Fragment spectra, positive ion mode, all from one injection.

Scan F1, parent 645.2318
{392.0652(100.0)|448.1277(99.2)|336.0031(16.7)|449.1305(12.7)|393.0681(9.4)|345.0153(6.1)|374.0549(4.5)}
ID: Ion formula probably C33H39O13+. What was isolated is the M+2 isotope of that ion. Eluted at 4.9 min.

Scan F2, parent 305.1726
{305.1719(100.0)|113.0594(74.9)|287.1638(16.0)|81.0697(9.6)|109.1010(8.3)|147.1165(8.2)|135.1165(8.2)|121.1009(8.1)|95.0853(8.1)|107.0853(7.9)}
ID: Ion formula probably C16H26NaO4+. Eluted at 4.4 min.
Fragment ions: 81.0697 C6H9+; 95.0853 C7H11+; 107.0853 C8H11+; 109.1010 C8H13+; 113.0594 C6H9O2+; 135.1165 C10H15+; 147.1165 C11H15+; 305.1719 C16H26NaO4+ (precursor)

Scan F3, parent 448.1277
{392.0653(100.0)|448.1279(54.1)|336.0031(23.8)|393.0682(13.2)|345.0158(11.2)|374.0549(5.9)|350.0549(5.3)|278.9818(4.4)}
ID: Likely metal adduct ion. Eluted at 4.3 min.

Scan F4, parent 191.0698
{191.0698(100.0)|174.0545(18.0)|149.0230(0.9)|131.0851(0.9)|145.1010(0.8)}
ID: The ion is C11H11O3+. A better scan would help confirm this. Eluted at 4.7 min.

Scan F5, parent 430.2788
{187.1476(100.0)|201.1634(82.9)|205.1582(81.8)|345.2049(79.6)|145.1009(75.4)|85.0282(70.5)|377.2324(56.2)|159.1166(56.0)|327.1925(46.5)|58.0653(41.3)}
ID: Ion formula probably C22H40NO7+. Eluted at 4.3 min.
Fragment ions: 85.0282 C4H5O2+; 145.1009 C11H13+; 159.1166 C12H15+; 187.1476 C14H19+; 201.1634 C15H21+; 205.1582 C14H21O+; 345.2049 C21H29O4+; 377.2324 C22H33O5+

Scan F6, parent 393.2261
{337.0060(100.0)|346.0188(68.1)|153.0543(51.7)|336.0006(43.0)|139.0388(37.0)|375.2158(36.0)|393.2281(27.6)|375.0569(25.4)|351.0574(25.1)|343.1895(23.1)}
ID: Likely formula C22H32O6 ([M+H]+, ion C22H33O6+). Eluted at 5.1 min.
Fragment ions: 139.0388 C7H7O3+; 153.0543 C8H9O3+; 343.1895 C21H27O4+; 375.2158 C22H31O5+; 393.2281 C22H33O6+ (precursor)
Candidates for C22H32O6 [M+H]+, with the chance of each: Epoxyphomalin C, C=C1C(O)C(O)C2(CC3C(C)=CCC4C(C)(C(=O)O)CCCC34C)OC2C1O, p=15%; not listed, p=85%

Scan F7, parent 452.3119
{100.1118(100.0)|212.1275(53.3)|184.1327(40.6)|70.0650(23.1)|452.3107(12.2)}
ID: Likely formula C24H41N3O5 ([M+H]+, ion C24H42N3O5+). Class: Peptidomimetics. Eluted at 4.6 min.
Fragment ions: 70.0650 C4H8N+; 100.1118 C6H14N+; 184.1327 C10H18NO2+; 212.1275 C11H18NO3+; 452.3107 C24H42N3O5+ (precursor)

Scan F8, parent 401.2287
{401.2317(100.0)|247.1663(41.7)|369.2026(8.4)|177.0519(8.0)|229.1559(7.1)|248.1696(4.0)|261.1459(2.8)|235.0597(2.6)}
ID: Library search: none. Tentative formulas, best first: C22H34NaO5+ (score 0.16, explains 82%). Mass differences fit CH4O to 369.2026. Eluted at 4.6 min.

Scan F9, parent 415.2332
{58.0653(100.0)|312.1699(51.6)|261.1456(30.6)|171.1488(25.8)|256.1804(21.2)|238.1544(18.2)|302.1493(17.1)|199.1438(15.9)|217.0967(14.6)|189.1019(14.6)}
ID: [M+H]+ of C22H30N4O4; probably Tentoxin, CC(C)CC1NC(=O)C(C)N(C)C(=O)CNC(=O)C(=Cc2ccccc2)N(C)C1=O or a near isomer. Class: Carboxylic acids and derivatives. Eluted at 4.4 min.
Fragment ions: 58.0653 C3H8N+; 171.1488 C9H19N2O+; 189.1019 C11H13N2O+; 199.1438 C10H19N2O2+; 217.0967 C12H13N2O2+; 238.1544 C12H20N3O2+; 256.1804 C16H22N3+; 261.1456 C14H19N3O2+•; 302.1493 C16H20N3O3+; 312.1699 C18H22N3O2+
Candidates for C22H30N4O4 [M+H]+, with the chance of each: Tentoxin, CC(C)CC1NC(=O)C(C)N(C)C(=O)CNC(=O)C(=Cc2ccccc2)N(C)C1=O, p=82%; CC(C)CC1NC(=O)C(=Cc2ccccc2)N(C)C(=O)CNC(=O)C(C)N(C)C1=O, p=5%; not listed, p=13%

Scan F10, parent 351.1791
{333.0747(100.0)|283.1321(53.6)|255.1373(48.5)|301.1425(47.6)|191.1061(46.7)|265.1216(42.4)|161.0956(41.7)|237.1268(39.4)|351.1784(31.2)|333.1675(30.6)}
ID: Likely formula C19H26O6 ([M+H]+, ion C19H27O6+). Eluted at 4.2 min.
Fragment ions: 161.0956 C11H13O+; 191.1061 C12H15O2+; 237.1268 C17H17O+; 255.1373 C17H19O2+; 265.1216 C18H17O2+; 283.1321 C18H19O3+; 301.1425 C18H21O4+; 351.1784 C19H27O6+ (precursor)
Candidates for C19H26O6 [M+H]+, with the chance of each: COC(=O)C(C)=CCCC(C)=CCC1(CC(=O)O)CC(=O)CCC1=O, p=7%; C=C(CCC(=O)O)C1CCC2(C)OC3=C(CC12)C(=O)C(OC)CC3O (in silico), p=3%; not listed, p=90%

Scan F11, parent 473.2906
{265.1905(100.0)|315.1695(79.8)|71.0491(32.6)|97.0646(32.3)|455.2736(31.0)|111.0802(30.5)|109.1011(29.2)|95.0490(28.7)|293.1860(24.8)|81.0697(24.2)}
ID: Ion formula probably C28H41O6+. A better scan would help confirm this. Eluted at 4.5 min.
Fragment ions: 71.0491 C4H7O+; 81.0697 C6H9+; 95.0490 C6H7O+; 97.0646 C6H9O+; 109.1011 C8H13+; 111.0802 C7H11O+
Candidates for C28H40O6 [M+H]+, with the chance of each: CC1=CC(C)CCC2OC(C3=C(O)C(=O)C=C4OC(O)(C=C43)C(C)CC(C)C1)C(C)C(O)C2C, p=10%; CC1CC(C(C)(O)C2CCC3C4C5OC5C5(O)CC=CC(=O)C5(C)C4CCC32C)OC(=O)C1C, p=8%; not listed, p=82%

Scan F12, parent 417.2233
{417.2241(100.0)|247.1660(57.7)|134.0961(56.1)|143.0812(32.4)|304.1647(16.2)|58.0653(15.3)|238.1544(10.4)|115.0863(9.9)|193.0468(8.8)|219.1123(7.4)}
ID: Ion formula probably C22H34NaO6+. Eluted at 4.2 min.

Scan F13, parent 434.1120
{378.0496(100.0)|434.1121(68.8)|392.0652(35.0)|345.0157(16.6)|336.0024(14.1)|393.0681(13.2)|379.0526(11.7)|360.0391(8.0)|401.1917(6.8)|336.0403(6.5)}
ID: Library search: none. Tentative formulas, best first: C18H26ClNO7P+ (score 0.09, explains 69%). Mass differences fit C3H6 to 392.0652, C4H8 to 378.0496. Eluted at 5.0 min.

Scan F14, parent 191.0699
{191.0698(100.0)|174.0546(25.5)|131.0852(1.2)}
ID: The ion is C11H11O3+. A better scan would help confirm this. Eluted at 4.4 min.

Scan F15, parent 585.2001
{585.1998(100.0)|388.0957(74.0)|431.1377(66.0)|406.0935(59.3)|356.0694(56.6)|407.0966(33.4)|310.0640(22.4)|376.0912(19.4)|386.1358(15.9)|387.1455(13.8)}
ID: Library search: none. Tentative formulas, best first: C28H33N4O8S+ (score 0.09, explains 100%). Eluted at 4.9 min.

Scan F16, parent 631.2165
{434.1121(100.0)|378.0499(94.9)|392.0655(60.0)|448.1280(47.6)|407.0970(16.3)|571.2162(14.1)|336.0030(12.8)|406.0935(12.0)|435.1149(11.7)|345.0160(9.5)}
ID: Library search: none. No formula scored well. Eluted at 4.9 min.

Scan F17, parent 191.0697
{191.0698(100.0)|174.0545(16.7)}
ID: The ion is C11H11O3+. A better scan would help confirm this. Eluted at 4.9 min.

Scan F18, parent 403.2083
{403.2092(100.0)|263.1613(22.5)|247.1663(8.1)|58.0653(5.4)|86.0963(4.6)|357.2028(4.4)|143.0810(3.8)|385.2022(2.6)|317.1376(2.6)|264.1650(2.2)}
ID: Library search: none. No formula scored well. Mass differences fit CH2O2 to 357.2028. Small ions: 143.0810 C6H11N2O2+, 86.0963 C5H12N+, 58.0653 C3H8N+. Possible markers: 86.0963 (leucine or isoleucine immonium). Eluted at 4.2 min.

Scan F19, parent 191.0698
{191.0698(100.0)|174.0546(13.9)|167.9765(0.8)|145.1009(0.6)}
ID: Ion formula probably C11H11O3+. A better scan would help confirm this. Eluted at 5.1 min.

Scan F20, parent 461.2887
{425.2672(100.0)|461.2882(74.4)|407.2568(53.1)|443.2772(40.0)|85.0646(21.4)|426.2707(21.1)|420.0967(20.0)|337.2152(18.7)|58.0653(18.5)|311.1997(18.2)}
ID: Likely formula C27H40O6 ([M+H]+, ion C27H41O6+). Eluted at 4.4 min.
Fragment ions: 85.0646 C5H9O+; 311.1997 C21H27O2+; 407.2568 C27H35O3+; 425.2672 C27H37O4+; 443.2772 C27H39O5+; 461.2882 C27H41O6+ (precursor)

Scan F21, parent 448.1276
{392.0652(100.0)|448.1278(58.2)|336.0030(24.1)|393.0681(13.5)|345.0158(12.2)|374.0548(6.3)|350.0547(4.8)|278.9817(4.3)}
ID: Likely metal adduct ion. Eluted at 4.9 min.

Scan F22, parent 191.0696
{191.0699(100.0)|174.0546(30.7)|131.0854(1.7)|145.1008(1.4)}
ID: The ion is C11H11O3+. A better scan would help confirm this. Eluted at 4.2 min.

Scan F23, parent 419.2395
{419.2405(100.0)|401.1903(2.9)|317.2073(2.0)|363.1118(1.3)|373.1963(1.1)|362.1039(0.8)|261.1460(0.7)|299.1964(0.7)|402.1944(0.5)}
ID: Likely formula C22H36O6 ([M+Na]+, ion C22H36NaO6+). Eluted at 5.1 min.

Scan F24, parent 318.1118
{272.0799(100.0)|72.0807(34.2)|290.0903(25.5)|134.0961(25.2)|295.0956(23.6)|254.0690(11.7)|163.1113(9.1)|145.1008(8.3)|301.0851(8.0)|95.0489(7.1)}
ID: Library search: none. No formula scored well. Small ions: 163.1113 C11H15O+, 145.1008 C11H13+, 134.0961 C9H12N+, 95.0489 C6H7O+, 72.0807 C4H10N+. Eluted at 4.9 min.

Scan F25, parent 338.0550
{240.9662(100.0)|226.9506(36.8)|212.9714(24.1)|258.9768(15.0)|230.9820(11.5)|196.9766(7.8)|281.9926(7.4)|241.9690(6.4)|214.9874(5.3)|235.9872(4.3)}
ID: Likely inorganic or metal-containing ion. Eluted at 5.0 min.

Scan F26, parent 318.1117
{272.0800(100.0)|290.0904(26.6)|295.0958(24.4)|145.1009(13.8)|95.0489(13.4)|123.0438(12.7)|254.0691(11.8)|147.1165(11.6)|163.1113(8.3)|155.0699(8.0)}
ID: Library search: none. No formula scored well. Small ions: 163.1113 C11H15O+, 155.0699 C8H11O3+, 147.1165 C11H15+, 145.1009 C11H13+, 123.0438 C7H7O2+, 95.0489 C6H7O+. Eluted at 5.1 min.

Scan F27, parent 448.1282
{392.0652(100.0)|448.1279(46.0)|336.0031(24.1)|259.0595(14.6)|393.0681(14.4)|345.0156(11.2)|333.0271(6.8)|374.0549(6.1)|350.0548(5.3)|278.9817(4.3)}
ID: Likely metal adduct ion. Eluted at 4.5 min.

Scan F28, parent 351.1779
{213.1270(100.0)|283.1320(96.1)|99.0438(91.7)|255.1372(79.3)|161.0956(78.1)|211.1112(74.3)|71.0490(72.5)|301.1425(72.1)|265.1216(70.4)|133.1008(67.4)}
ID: Ion formula probably C19H27O6+. A better scan would help confirm this. Eluted at 4.8 min.
Fragment ions: 71.0490 C4H7O+; 99.0438 C5H7O2+; 133.1008 C10H13+; 161.0956 C11H13O+; 213.1270 C15H17O+; 255.1372 C17H19O2+; 265.1216 C18H17O2+; 283.1320 C18H19O3+; 301.1425 C18H21O4+

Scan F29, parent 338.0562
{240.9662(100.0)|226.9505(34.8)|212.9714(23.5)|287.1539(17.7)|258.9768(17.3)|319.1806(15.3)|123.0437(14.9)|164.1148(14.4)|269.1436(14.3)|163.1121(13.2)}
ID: Likely inorganic or metal-containing ion. A better scan would help confirm this. Eluted at 4.7 min.

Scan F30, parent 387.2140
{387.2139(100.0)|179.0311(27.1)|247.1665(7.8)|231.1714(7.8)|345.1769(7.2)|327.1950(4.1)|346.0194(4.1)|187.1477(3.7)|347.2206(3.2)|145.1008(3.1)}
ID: Likely formula C21H32O5 ([M+Na]+, ion C21H32NaO5+). A better scan would help confirm this. Eluted at 5.0 min.
Fragment ions: 145.1008 C11H13+; 179.0311 C7H8NaO4+; 187.1477 C14H19+; 231.1714 C14H24NaO+; 247.1665 C14H24NaO2+; 327.1950 C21H27O3+; 347.2206 C21H31O4+; 387.2139 C21H32NaO5+ (precursor)

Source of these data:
Organism: Alternaria
Instrument: Q Exactive
Preparation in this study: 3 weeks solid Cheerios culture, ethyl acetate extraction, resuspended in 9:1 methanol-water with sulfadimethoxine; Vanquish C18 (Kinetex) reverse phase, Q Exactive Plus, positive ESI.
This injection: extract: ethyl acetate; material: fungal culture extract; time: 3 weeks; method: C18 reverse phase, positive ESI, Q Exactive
Study: Chemical and Genetic Fungal Diversity
